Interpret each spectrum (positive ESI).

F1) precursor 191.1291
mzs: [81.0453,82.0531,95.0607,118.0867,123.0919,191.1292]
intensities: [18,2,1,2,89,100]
[M+H]+ of C10H14N4; a weak lead is 1-(4-imidazol-1-ylbutyl)imidazole, c1cn(CCCCn2ccnc2)cn1 or something close to it. Eluted at 40 s.
Possible structures for C10H14N4 [M+H]+ (probability): 1-(4-imidazol-1-ylbutyl)imidazole, c1cn(CCCCn2ccnc2)cn1 (0.39) | 2-[4-(1H-imidazol-2-yl)butyl]-1H-imidazole, c1c[nH]c(CCCCc2ncc[nH]2)n1 (0.06) | something else (0.55)
Peak assignments: 191.1292 = C10H15N4+ (precursor) | 123.0919 = C7H11N2+ loss of C3H4N2 | 81.0453 = C4H5N2+ loss of C6H10N2

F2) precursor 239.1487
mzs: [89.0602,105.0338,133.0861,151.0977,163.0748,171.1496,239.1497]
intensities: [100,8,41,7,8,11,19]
[M+H]+ of C10H22O6; probably pentaethylene glycol, OCCOCCOCCOCCOCCO or a near isomer. Class: Organooxygen compounds. Eluted at 41 s.
Possible structures for C10H22O6 [M+H]+ (probability): pentaethylene glycol, OCCOCCOCCOCCOCCO (0.41) | something else (0.59)
Peak assignments: 239.1497 = C10H23O6+ (precursor) | 151.0977 = C6H15O4+ loss of C4H8O2 | 133.0861 = C6H13O3+ loss of C4H10O3 | 105.0338 = C7H5O+ loss of C3H18O5 | 89.0602 = C4H9O2+ loss of C6H14O4

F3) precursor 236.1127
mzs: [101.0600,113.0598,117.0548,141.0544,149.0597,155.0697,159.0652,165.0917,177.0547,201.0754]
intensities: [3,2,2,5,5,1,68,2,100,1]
[M+NH4]+ of C9H14O6, probably triacetin, CC(=O)OCC(COC(C)=O)OC(C)=O. Eluted at 47 s.

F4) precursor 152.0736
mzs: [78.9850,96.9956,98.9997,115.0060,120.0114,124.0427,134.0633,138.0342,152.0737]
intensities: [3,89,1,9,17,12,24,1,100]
Precursor loses H2O to 134.0633, C2H4 to 124.0427. Eluted at 47 s.

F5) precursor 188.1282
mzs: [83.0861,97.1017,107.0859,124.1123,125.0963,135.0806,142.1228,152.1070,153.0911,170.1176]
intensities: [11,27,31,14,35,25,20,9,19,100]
[M+H]+ of C9H17NO3; best candidate, uncertain: 9-amino-9-oxononanoic acid, NC(=O)CCCCCCCC(=O)O. Class: Fatty Acyls. Eluted at 54 s.
Possible structures for C9H17NO3 [M+H]+ (probability): 9-amino-9-oxononanoic acid, NC(=O)CCCCCCCC(=O)O (0.53) | 8-amino-7-oxononanoic acid, CC(N)C(=O)CCCCCC(=O)O (0.07) | 8-amino-2-methyl-8-oxooctanoic acid, CC(CCCCCC(N)=O)C(=O)O (0.05) | something else (0.35)
Peak assignments: 170.1176 = C9H16NO2+ loss of H2O | 153.0911 = C9H13O2+ loss of H2O + NH3 | 152.1070 = C9H14NO+ loss of 2 H2O | 142.1228 = C8H16NO+ loss of CH2O2 | 135.0806 = C9H11O+ loss of 2 H2O + NH3 | 125.0963 = C8H13O+ loss of CH5NO2 | 124.1123 = C8H14N+ loss of CH2O2 + H2O | 107.0859 = C8H11+ loss of CH7NO3 | 97.1017 = C7H13+ loss of C2H5NO3 | 83.0861 = C6H11+ loss of C3H7NO3

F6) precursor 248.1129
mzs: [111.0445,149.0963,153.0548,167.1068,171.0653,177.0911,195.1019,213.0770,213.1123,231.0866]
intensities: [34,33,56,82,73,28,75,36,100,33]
C10H18NO6+; most likely C10H14O6 as [M+NH4]+. No structure assigned. Eluted at 54 s.

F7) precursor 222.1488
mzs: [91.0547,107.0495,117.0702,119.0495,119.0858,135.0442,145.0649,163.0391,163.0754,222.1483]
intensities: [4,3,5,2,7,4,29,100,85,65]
The ion is C13H20NO2+. Eluted at 55 s.
Peak assignments: 222.1483 = C13H20NO2+ (precursor) | 163.0754 = C10H11O2+ loss of C3H9N | 145.0649 = C10H9O+ loss of C3H11NO | 119.0858 = C9H11+ loss of C4H9NO2 | 117.0702 = C9H9+ loss of C4H11NO2 | 91.0547 = C7H7+ loss of C6H13NO2

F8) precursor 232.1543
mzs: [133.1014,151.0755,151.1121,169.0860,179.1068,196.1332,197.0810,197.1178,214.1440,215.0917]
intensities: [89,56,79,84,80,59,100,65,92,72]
The ion is C11H22NO4+. Eluted at 56 s.
Peak assignments: 214.1440 = C11H20NO3+ loss of H2O | 197.1178 = C11H17O3+ loss of H2O + NH3 | 196.1332 = C11H18NO2+ loss of 2 H2O | 179.1068 = C11H15O2+ loss of 2 H2O + NH3 | 169.0860 = C9H13O3+ loss of C2H9NO | 151.1121 = C10H15O+ loss of CH7NO3 | 151.0755 = C9H11O2+ loss of C2H11NO2 | 133.1014 = C10H13+ loss of CH9NO4

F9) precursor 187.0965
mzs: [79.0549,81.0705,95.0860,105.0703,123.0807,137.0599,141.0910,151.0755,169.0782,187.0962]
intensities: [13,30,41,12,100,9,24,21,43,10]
C9H15O4+; most likely C9H14O4 as [M+H]+. No structure assigned. Eluted at 57 s.
Peak assignments: 187.0962 = C9H15O4+ (precursor) | 151.0755 = C9H11O2+ loss of 2 H2O | 141.0910 = C8H13O2+ loss of CH2O2 | 137.0599 = C8H9O2+ loss of CH6O2 | 123.0807 = C8H11O+ loss of CH2O2 + H2O | 105.0703 = C8H9+ loss of CH6O4 | 95.0860 = C7H11+ loss of C2H4O4 | 81.0705 = C6H9+ loss of C3H6O4 | 79.0549 = C6H7+ loss of C3H8O4

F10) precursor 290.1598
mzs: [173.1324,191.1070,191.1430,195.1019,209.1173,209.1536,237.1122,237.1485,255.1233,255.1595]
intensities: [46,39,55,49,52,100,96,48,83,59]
Best ion formula, uncertain: C13H24NO6+. Eluted at 57 s.
Peak assignments: 255.1233 = C13H19O5+ loss of H2O + NH3 | 237.1122 = C13H17O4+ loss of 2 H2O + NH3 | 209.1173 = C12H17O3+ loss of CH7NO3 | 195.1019 = C11H15O3+ loss of C2H9NO3 | 191.1070 = C12H15O2+ loss of CH9NO4

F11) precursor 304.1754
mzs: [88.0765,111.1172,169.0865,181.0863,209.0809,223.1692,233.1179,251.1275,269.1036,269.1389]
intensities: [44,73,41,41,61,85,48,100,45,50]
Best ion formula, uncertain: C14H26NO6+. Eluted at 59 s.
Peak assignments: 269.1389 = C14H21O5+ loss of H2O + NH3 | 251.1275 = C14H19O4+ loss of 2 H2O + NH3 | 233.1179 = C14H17O3+ loss of H9NO3 | 209.0809 = C11H13O4+ loss of C3H13NO2 | 169.0865 = C9H13O3+ loss of C5H13NO3 | 111.1172 = C8H15+ loss of C6H11NO6 | 88.0765 = C4H10NO+

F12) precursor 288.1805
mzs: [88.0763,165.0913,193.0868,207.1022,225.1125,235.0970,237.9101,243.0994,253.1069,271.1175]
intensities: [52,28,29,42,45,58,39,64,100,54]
The ion is C14H26NO5+. Eluted at 60 s.
Peak assignments: 225.1125 = C12H17O4+ loss of C2H9NO | 207.1022 = C12H15O3+ loss of C2H11NO2 | 193.0868 = C11H13O3+ loss of C3H13NO2

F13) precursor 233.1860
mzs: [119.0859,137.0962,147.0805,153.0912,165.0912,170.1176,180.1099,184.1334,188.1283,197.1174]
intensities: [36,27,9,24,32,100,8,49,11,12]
Best ion formula, uncertain: C11H25N2O3+. Eluted at 61 s.
Peak assignments: 188.1283 = C9H18NO3+ loss of C2H7N | 184.1334 = C10H18NO2+ loss of CH7NO | 170.1176 = C9H16NO2+ loss of C2H9NO | 137.0962 = C9H13O+ loss of C2H12N2O2 | 119.0859 = C9H11+ loss of C2H14N2O3

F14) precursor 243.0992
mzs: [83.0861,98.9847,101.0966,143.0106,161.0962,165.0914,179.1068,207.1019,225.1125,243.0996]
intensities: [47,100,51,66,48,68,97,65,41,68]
Low-mass fragments fit 161.0962 C11H13O+, 101.0966 C6H13O+, 83.0861 C6H11+. Eluted at 61 s.

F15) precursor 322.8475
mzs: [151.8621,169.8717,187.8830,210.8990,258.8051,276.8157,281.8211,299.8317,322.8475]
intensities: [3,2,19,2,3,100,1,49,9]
Likely inorganic or metal-containing ion. Eluted at 61 s.

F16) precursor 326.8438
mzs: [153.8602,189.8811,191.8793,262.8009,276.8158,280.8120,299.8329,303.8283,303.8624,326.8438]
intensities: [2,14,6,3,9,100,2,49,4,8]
Likely inorganic or metal-containing ion. Eluted at 62 s.

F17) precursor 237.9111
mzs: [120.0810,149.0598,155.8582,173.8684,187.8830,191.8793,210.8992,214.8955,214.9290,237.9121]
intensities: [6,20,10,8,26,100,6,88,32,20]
Likely inorganic or metal-containing ion. Eluted at 62 s.

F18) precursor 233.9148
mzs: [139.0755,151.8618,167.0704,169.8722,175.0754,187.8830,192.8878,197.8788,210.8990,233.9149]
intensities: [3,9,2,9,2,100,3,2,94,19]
Likely inorganic or metal-containing ion. Eluted at 63 s.

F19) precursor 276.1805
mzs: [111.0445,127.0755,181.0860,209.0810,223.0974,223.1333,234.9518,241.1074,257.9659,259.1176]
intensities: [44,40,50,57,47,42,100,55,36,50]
Best ion formula, uncertain: C13H26NO5+. Eluted at 64 s.
Peak assignments: 223.1333 = C13H19O3+ loss of 2 H2O + NH3 | 181.0860 = C10H13O3+ loss of C3H13NO2 | 127.0755 = C7H11O2+ loss of C6H15NO3 | 111.0445 = C6H7O2+ loss of C7H19NO3

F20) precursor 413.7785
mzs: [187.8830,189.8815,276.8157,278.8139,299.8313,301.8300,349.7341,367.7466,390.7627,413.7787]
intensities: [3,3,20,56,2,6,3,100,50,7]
Likely inorganic or metal-containing ion. Eluted at 65 s.

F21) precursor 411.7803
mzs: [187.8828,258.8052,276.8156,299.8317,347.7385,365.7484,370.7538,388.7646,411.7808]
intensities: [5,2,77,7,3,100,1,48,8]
Likely inorganic or metal-containing ion. Eluted at 65 s.

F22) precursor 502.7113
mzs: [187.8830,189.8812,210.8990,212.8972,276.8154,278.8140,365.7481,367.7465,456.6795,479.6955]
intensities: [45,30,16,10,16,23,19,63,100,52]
Likely inorganic or metal-containing ion. Eluted at 66 s.

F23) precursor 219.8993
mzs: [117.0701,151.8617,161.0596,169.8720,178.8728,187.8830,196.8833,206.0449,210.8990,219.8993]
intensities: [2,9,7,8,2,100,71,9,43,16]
Likely inorganic or metal-containing ion. Eluted at 66 s.

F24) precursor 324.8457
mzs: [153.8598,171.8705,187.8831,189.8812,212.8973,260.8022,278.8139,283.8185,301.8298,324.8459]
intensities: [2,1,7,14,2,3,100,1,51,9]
Likely inorganic or metal-containing ion. Eluted at 67 s.

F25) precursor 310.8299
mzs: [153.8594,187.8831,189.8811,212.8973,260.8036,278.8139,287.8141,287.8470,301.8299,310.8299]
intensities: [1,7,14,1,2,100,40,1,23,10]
Likely inorganic or metal-containing ion. Eluted at 67 s.

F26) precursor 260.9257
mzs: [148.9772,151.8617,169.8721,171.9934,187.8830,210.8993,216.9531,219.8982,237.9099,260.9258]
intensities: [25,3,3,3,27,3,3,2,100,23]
Likely inorganic or metal-containing ion. Eluted at 68 s.

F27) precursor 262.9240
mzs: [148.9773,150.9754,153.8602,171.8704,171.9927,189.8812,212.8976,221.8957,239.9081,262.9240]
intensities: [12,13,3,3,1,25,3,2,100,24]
Likely inorganic or metal-containing ion. Eluted at 68 s.

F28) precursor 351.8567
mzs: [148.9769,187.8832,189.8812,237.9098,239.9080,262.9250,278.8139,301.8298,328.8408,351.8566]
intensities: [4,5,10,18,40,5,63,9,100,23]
Likely inorganic or metal-containing ion. Eluted at 69 s.

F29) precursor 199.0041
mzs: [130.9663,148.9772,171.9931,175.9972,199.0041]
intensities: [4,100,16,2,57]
Likely inorganic or metal-containing ion. Eluted at 70 s.

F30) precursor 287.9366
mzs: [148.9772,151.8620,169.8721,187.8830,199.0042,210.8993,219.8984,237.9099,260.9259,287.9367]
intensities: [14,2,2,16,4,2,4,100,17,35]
Likely inorganic or metal-containing ion. Eluted at 70 s.

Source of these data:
Mass spectrometer: Q Exactive
Study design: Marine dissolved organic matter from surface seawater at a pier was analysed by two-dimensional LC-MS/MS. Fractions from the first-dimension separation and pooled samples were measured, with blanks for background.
Method: basic mobile phase
Run type: blank
Data set: 2D-DOM I
Tags: DOM, Metabolomics, Non-targted Metabolomics
